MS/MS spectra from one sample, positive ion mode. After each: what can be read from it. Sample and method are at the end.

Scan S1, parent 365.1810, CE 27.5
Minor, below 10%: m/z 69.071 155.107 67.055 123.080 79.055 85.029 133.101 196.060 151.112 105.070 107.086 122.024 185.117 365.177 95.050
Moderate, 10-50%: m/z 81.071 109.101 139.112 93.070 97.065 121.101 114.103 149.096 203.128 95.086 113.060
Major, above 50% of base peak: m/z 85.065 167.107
C16H29O9+; most likely C16H28O9 as [M+H]+. No structure assigned. Estimated probability 0.88.
Peaks:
- m/z 67.055 C5H7+
- m/z 69.071 C5H9+
- m/z 79.055 C6H7+
- m/z 81.071 C6H9+
- m/z 85.029 C4H5O2+
- m/z 85.065 C5H9O+
- m/z 93.070 C7H9+
- m/z 95.050 C6H7O+
- m/z 95.086 C7H11+
- m/z 97.065 C6H9O+
- m/z 105.070 C8H9+
- m/z 107.086 C8H11+
- m/z 109.101 C8H13+
- m/z 113.060 C6H9O2+
- m/z 121.101 C9H13+
- m/z 123.080 C8H11O+
- m/z 133.101 C10H13+
- m/z 139.112 C9H15O+
- m/z 149.096 C10H13O+
- m/z 151.112 C10H15O+
- m/z 155.107 C9H15O2+
- m/z 167.107 C10H15O2+
- m/z 185.117 C10H17O3+
- m/z 203.128 C10H19O4+

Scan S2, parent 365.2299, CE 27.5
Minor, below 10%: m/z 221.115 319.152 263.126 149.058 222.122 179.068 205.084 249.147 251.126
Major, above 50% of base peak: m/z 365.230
Best ion formula, uncertain: C19H34NaO5+. Estimated probability 0.70.
Possible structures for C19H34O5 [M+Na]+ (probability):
- 2,2,14,14-tetramethyl-8-oxopentadecanedioic acid, CC(C)(CCCCCC(=O)CCCCCC(C)(C)C(=O)O)C(=O)O 0.11
- something else 0.89
Peaks:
- m/z 149.058 C7H10NaO2+
- m/z 179.068 C8H12NaO3+
- m/z 205.084 C10H14NaO3+
- m/z 221.115 C11H18NaO3+
- m/z 249.147 C13H22NaO3+
- m/z 251.126 C12H20NaO4+
- m/z 263.126 C13H20NaO4+
- m/z 365.230 C19H34NaO5+ (precursor)

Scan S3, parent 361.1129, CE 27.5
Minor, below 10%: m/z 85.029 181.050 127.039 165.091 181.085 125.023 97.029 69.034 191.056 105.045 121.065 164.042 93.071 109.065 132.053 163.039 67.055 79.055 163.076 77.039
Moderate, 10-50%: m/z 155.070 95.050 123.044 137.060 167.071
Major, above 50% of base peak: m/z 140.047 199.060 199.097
C15H21O10+; most likely C15H20O10 as [M+H]+. No structure assigned. Estimated probability 0.98.
Possible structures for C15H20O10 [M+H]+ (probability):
- Benzoic acid + 1O, 2MeO, O-Hex, COc1cc(C(=O)OC2OC(CO)C(O)C(O)C2O)cc(OC)c1O 0.13
- something else 0.87
Peaks:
- m/z 69.034 C4H5O+
- m/z 85.029 C4H5O2+
- m/z 95.050 C6H7O+
- m/z 97.029 C5H5O2+
- m/z 123.044 C7H7O2+
- m/z 125.023 C6H5O3+
- m/z 127.039 C6H7O3+
- m/z 137.060 C8H9O2+
- m/z 140.047 C7H8O3+•
- m/z 155.070 C8H11O3+
- m/z 165.091 C10H13O2+
- m/z 167.071 C9H11O3+
- m/z 181.050 C9H9O4+
- m/z 181.085 C10H13O3+
- m/z 191.056 C7H11O6+
- m/z 199.060 C9H11O5+
- m/z 199.097 C10H15O4+

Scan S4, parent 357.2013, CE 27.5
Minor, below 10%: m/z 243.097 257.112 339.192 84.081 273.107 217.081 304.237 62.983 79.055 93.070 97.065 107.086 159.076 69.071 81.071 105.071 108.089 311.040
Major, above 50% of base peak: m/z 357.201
Mass differences fit H2O to 339.192. By mass alone: 107.086 C8H11+, 105.071 C8H9+, 97.065 C6H9O+, 93.070 C7H9+. No formula scored well. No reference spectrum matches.

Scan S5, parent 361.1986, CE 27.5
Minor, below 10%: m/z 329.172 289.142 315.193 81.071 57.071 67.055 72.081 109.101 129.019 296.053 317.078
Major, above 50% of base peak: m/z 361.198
[M+Na]+ of C19H30O5; a weak lead is idebenone, COC1=C(OC)C(=O)C(CCCCCCCCCCO)=C(C)C1=O or something close to it. Estimated probability 0.69.
Possible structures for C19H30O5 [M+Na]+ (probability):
- idebenone, COC1=C(OC)C(=O)C(CCCCCCCCCCO)=C(C)C1=O 0.69
- something else 0.31
Peaks:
- m/z 57.071 C4H9+
- m/z 67.055 C5H7+
- m/z 81.071 C6H9+
- m/z 109.101 C8H13+
- m/z 129.019 C5H5O4+
- m/z 289.142 C15H22NaO4+ (loss of C4H8O)
- m/z 315.193 C18H28NaO3+ (loss of CH2O2)
- m/z 329.172 C18H26NaO4+ (loss of CH4O)
- m/z 361.198 C19H30NaO5+ (precursor)

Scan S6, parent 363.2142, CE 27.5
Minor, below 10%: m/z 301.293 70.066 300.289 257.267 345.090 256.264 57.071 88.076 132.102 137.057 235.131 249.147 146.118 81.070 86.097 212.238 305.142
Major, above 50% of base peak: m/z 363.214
By mass alone: 146.118 C7H16NO2+, 132.102 C6H14NO2+, 88.076 C4H10NO+, 86.097 C5H12N+, 81.070 C6H9+. Often a marker: 86.097 (leucine or isoleucine immonium); isomers are possible. No formula scored well. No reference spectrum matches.

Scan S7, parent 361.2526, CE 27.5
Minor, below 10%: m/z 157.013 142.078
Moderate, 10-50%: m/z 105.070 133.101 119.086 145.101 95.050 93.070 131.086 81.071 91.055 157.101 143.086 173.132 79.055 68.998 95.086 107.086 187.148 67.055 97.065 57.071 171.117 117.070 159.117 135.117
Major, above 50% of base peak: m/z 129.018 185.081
By mass alone: 173.132 C13H17+, 171.117 C13H15+, 159.117 C12H15+, 157.101 C12H13+, 157.013 C6H5O5+, 143.086 C11H11+, 135.117 C10H15+, 133.101 C10H13+, 131.086 C10H11+, 129.018 C5H5O4+, 119.086 C9H11+, 117.070 C9H9+, 107.086 C8H11+, 105.070 C8H9+, 97.065 C6H9O+, 95.086 C7H11+, 95.050 C6H7O+, 93.070 C7H9+, 91.055 C7H7+, 79.055 C6H7+. Often a marker: 91.055 (benzyl or tropylium); isomers are possible. No formula scored well. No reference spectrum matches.

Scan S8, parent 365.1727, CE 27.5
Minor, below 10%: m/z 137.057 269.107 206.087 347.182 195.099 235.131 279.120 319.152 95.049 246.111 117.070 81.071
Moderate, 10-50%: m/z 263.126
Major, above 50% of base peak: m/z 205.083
Tentative formulas, best first: C21H26NaO4+ (64% of fragment height). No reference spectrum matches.

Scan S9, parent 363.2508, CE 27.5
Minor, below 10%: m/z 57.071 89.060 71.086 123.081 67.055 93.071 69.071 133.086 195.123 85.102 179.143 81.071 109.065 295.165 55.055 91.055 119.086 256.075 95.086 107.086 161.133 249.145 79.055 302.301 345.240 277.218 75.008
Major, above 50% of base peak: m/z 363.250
Best ion formula, uncertain: C20H36NaO4+. Estimated probability 0.62.
Peaks:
- m/z 55.055 C4H7+
- m/z 57.071 C4H9+
- m/z 67.055 C5H7+
- m/z 69.071 C5H9+
- m/z 71.086 C5H11+
- m/z 75.008 C2H3O3+
- m/z 79.055 C6H7+
- m/z 81.071 C6H9+
- m/z 85.102 C6H13+
- m/z 91.055 C7H7+
- m/z 93.071 C7H9+
- m/z 95.086 C7H11+
- m/z 107.086 C8H11+
- m/z 109.065 C7H9O+
- m/z 119.086 C9H11+
- m/z 123.081 C8H11O+
- m/z 161.133 C12H17+
- m/z 179.143 C12H19O+
- m/z 363.250 C20H36NaO4+ (precursor)

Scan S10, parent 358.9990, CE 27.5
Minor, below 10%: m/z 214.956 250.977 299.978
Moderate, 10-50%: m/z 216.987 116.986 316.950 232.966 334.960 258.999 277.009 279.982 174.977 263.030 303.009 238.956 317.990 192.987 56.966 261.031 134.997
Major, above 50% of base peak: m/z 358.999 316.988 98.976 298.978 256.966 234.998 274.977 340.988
Likely inorganic or metal-containing ion. Estimated probability 0.80.

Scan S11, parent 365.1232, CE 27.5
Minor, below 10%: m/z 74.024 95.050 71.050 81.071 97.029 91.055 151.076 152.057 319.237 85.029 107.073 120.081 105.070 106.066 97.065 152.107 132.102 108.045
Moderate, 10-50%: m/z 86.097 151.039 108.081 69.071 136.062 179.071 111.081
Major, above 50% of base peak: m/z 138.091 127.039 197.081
By mass alone: 138.091 C8H12NO+, 136.062 C5H6N5+, 127.039 C6H7O3+, 111.081 C7H11O+, 108.081 C7H10N+, 95.050 C6H7O+, 86.097 C5H12N+, 74.024 C2H4NO2+. Often a marker: 86.097 (leucine or isoleucine immonium); isomers are possible. No formula scored well. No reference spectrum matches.

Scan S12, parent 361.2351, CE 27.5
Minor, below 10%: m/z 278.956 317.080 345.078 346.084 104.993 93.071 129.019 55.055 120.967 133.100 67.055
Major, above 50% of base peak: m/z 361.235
Best ion formula, uncertain: C20H34NaO4+.

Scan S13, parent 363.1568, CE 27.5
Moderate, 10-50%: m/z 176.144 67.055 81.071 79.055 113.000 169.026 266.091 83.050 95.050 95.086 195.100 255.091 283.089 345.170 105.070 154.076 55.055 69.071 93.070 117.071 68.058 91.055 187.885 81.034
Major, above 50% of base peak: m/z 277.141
Best ion formula, uncertain: C21H24NaO4+. Estimated probability 0.67.
Peaks:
- m/z 55.055 C4H7+
- m/z 67.055 C5H7+
- m/z 69.071 C5H9+
- m/z 79.055 C6H7+
- m/z 81.034 C5H5O+
- m/z 81.071 C6H9+
- m/z 83.050 C5H7O+
- m/z 91.055 C7H7+
- m/z 93.070 C7H9+
- m/z 95.050 C6H7O+
- m/z 95.086 C7H11+
- m/z 105.070 C8H9+
- m/z 117.071 C9H9+
- m/z 169.026 C9H6NaO2+
- m/z 195.100 C9H16NaO3+
- m/z 266.091 C15H15NaO3+•

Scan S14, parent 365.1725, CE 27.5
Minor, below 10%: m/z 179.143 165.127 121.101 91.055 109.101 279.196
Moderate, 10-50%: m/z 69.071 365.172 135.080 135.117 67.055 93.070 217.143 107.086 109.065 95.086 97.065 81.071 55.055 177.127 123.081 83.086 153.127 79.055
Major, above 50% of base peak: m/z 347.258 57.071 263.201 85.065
By mass alone: 165.127 C11H17O+, 153.127 C10H17O+, 135.117 C10H15+, 135.080 C9H11O+, 123.081 C8H11O+, 121.101 C9H13+, 109.101 C8H13+, 109.065 C7H9O+, 107.086 C8H11+, 97.065 C6H9O+, 95.086 C7H11+, 93.070 C7H9+, 91.055 C7H7+, 85.065 C5H9O+, 81.071 C6H9+, 79.055 C6H7+. No formula scored well. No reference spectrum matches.

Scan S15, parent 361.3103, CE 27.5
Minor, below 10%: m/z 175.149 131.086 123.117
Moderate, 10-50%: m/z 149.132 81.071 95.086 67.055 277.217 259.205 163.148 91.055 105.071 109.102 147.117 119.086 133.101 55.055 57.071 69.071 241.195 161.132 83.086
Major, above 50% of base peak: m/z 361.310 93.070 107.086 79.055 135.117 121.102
Likely the lipid FA 24:4 (C24H40O2, [M+H]+). Estimated probability 0.83.
Peaks:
- m/z 55.055 C4H7+
- m/z 57.071 C4H9+
- m/z 67.055 C5H7+
- m/z 69.071 C5H9+
- m/z 79.055 C6H7+
- m/z 81.071 C6H9+
- m/z 83.086 C6H11+
- m/z 91.055 C7H7+
- m/z 93.070 C7H9+
- m/z 95.086 C7H11+
- m/z 105.071 C8H9+
- m/z 107.086 C8H11+
- m/z 109.102 C8H13+
- m/z 119.086 C9H11+
- m/z 121.102 C9H13+
- m/z 123.117 C9H15+
- m/z 131.086 C10H11+
- m/z 133.101 C10H13+
- m/z 135.117 C10H15+
- m/z 147.117 C11H15+
- m/z 149.132 C11H17+
- m/z 161.132 C12H17+
- m/z 163.148 C12H19+
- m/z 175.149 C13H19+
- m/z 277.217 C18H29O2+ (loss of C6H12)
- m/z 361.310 C24H41O2+ (precursor)

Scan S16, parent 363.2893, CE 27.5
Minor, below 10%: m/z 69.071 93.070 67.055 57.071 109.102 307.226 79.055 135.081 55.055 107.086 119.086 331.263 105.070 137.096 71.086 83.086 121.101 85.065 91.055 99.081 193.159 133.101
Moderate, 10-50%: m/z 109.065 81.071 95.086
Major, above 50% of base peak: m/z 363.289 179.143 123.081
[M+H]+ of C23H38O3; a weak lead is methyl 11-(3,4-dimethyl-5-pentylfuran-2-yl)undec-10-enoate, CCCCCc1oc(C=CCCCCCCCCC(=O)OC)c(C)c1C or something close to it. Estimated probability 0.57.
Possible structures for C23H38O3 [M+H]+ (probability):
- methyl 11-(3,4-dimethyl-5-pentylfuran-2-yl)undec-10-enoate, CCCCCc1oc(C=CCCCCCCCCC(=O)OC)c(C)c1C 0.57
- something else 0.43
Peaks:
- m/z 55.055 C4H7+
- m/z 57.071 C4H9+
- m/z 67.055 C5H7+
- m/z 69.071 C5H9+
- m/z 71.086 C5H11+
- m/z 79.055 C6H7+
- m/z 81.071 C6H9+
- m/z 83.086 C6H11+
- m/z 93.070 C7H9+
- m/z 95.086 C7H11+
- m/z 105.070 C8H9+
- m/z 107.086 C8H11+
- m/z 109.065 C7H9O+
- m/z 109.102 C8H13+
- m/z 119.086 C9H11+
- m/z 121.101 C9H13+
- m/z 123.081 C8H11O+
- m/z 135.081 C9H11O+
- m/z 137.096 C9H13O+
- m/z 179.143 C12H19O+
- m/z 363.289 C23H39O3+ (precursor)

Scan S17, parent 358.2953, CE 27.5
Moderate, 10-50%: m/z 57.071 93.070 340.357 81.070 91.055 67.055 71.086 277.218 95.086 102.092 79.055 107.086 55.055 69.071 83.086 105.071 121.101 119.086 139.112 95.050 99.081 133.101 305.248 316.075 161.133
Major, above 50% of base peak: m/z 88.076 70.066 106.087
Best ion formula, uncertain: C20H40NO4+. Estimated probability 0.90.
Peaks:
- m/z 55.055 C4H7+
- m/z 57.071 C4H9+
- m/z 67.055 C5H7+
- m/z 69.071 C5H9+
- m/z 71.086 C5H11+
- m/z 79.055 C6H7+
- m/z 81.070 C6H9+
- m/z 83.086 C6H11+
- m/z 91.055 C7H7+
- m/z 93.070 C7H9+
- m/z 95.050 C6H7O+
- m/z 95.086 C7H11+
- m/z 99.081 C6H11O+
- m/z 105.071 C8H9+
- m/z 107.086 C8H11+
- m/z 119.086 C9H11+
- m/z 121.101 C9H13+
- m/z 133.101 C10H13+
- m/z 139.112 C9H15O+
- m/z 161.133 C12H17+
- m/z 305.248 C20H33O2+ (loss of 2 H2O + NH3)

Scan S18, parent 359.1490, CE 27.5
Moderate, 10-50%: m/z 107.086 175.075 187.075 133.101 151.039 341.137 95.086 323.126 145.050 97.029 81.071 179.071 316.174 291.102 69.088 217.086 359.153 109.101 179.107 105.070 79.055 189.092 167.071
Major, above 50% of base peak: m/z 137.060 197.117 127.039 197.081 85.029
[M+H]+ of C20H22O6; a weak lead is pinoresinol, COc1cc(C2OCC3C(c4ccc(O)c(OC)c4)OCC23)ccc1O or something close to it. Estimated probability 0.68.
Peaks:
- m/z 79.055 C6H7+
- m/z 81.071 C6H9+
- m/z 85.029 C4H5O2+
- m/z 95.086 C7H11+
- m/z 97.029 C5H5O2+
- m/z 105.070 C8H9+
- m/z 107.086 C8H11+
- m/z 109.101 C8H13+
- m/z 127.039 C6H7O3+
- m/z 133.101 C10H13+
- m/z 137.060 C8H9O2+
- m/z 145.050 C6H9O4+
- m/z 151.039 C8H7O3+
- m/z 167.071 C9H11O3+
- m/z 175.075 C11H11O2+
- m/z 179.071 C10H11O3+
- m/z 179.107 C11H15O2+
- m/z 187.075 C12H11O2+
- m/z 189.092 C12H13O2+
- m/z 197.081 C10H13O4+
- m/z 197.117 C11H17O3+
- m/z 217.086 C13H13O3+
- m/z 291.102 C19H15O3+ (loss of CH8O3)
- m/z 359.153 C20H23O6+ (precursor)

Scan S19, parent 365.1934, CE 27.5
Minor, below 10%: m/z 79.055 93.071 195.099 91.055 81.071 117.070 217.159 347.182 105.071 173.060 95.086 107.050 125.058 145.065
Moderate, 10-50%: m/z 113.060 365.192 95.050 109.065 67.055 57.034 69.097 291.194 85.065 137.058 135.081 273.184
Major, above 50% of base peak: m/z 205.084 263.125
Best ion formula, uncertain: C18H30NaO6+. Estimated probability 0.68.
Peaks:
- m/z 57.034 C3H5O+
- m/z 67.055 C5H7+
- m/z 79.055 C6H7+
- m/z 81.071 C6H9+
- m/z 85.065 C5H9O+
- m/z 91.055 C7H7+
- m/z 93.071 C7H9+
- m/z 95.050 C6H7O+
- m/z 95.086 C7H11+
- m/z 105.071 C8H9+
- m/z 107.050 C7H7O+
- m/z 109.065 C7H9O+
- m/z 113.060 C6H9O2+
- m/z 117.070 C9H9+
- m/z 125.058 C5H10NaO2+
- m/z 135.081 C9H11O+
- m/z 137.058 C6H10NaO2+
- m/z 145.065 C10H9O+
- m/z 173.060 C11H9O2+
- m/z 195.099 C9H16NaO3+
- m/z 205.084 C10H14NaO3+
- m/z 217.159 C15H21O+
- m/z 263.125 C13H20NaO4+
- m/z 273.184 C16H26NaO2+ (loss of C2H4O4)
- m/z 291.194 C16H28NaO3+ (loss of C2H2O3)
- m/z 365.192 C18H30NaO6+ (precursor)
